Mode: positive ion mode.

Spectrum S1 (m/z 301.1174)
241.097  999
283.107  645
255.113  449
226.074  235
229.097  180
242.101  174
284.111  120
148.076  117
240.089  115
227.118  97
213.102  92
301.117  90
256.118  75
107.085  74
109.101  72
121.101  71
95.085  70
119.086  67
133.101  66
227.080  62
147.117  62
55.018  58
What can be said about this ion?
C16H17N2O4+; most likely C16H16N2O4 as [M+H]+. No structure assigned. RT = 181 s.
Assigned peaks: 301.117 C16H17N2O4+ precursor; 283.107 C16H15N2O3+; 255.113 C15H15N2O2+; 241.097 C14H13N2O2+; 240.089 C14H12N2O2+•; 229.097 C13H13N2O2+; 227.118 C14H15N2O+; 227.080 C13H11N2O2+; 226.074 C13H10N2O2+•; 213.102 C13H13N2O+; 148.076 C9H10NO+; 119.086 C9H11+; 109.101 C8H13+; 107.085 C8H11+; 95.085 C7H11+; 55.018 C3H3O+

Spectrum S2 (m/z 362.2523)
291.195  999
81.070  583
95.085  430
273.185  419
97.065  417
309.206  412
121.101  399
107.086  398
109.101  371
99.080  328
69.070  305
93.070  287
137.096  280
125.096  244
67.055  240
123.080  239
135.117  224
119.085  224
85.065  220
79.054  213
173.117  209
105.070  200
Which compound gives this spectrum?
[M+NH4]+ of C18H32O6; a weak lead is delta14-9-PhytoF, CCC(O)C=CC(O)C1CC(O)C(CCCCCCCC(=O)O)O1 or something close to it. RT = 181 s.
Assigned peaks: 309.206 C18H29O4+; 291.195 C18H27O3+; 273.185 C18H25O2+; 173.117 C9H17O3+; 137.096 C9H13O+; 135.117 C10H15+; 125.096 C8H13O+; 123.080 C8H11O+; 119.085 C9H11+; 109.101 C8H13+; 107.086 C8H11+; 105.070 C8H9+; 99.080 C6H11O+; 97.065 C6H9O+; 95.085 C7H11+; 93.070 C7H9+; 85.065 C5H9O+; 81.070 C6H9+; 79.054 C6H7+; 69.070 C5H9+; 67.055 C5H7+
Candidates for C18H32O6 [M+NH4]+, with the chance of each: delta14-10-PhytoF, CCC(O)C=CC1OC(C(O)CCCCCCCC(=O)O)CC1O (13%); delta14-9-PhytoF, CCC(O)C=CC(O)C1CC(O)C(CCCCCCCC(=O)O)O1 (9%); delta10-13-PhytoF, CCC1OC(C(O)C=CC(O)CCCCCCCC(=O)O)CC1O (4%); FA 18:2+4O, CCC(O)C1CC(O)C(C=CC(O)CCCCCCCC(=O)O)O1 (4%); none of these (70%)

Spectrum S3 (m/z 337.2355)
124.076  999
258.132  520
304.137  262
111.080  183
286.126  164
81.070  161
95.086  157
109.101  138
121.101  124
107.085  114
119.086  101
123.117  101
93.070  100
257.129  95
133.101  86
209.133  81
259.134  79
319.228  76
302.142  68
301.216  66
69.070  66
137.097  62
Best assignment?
C20H33O4+; most likely C20H32O4 as [M+H]+. No structure assigned. Much of the strong signal is not assigned to this ion. RT = 181 s

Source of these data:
Source: Mus musculus
Acquired on: Q Exactive
Study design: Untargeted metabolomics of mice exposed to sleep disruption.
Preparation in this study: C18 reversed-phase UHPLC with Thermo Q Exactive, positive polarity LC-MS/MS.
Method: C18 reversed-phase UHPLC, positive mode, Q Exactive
Treatment: sleep disruption (group not specified)
Strain: C57BL/6N
Data set: ONR MouseStudy
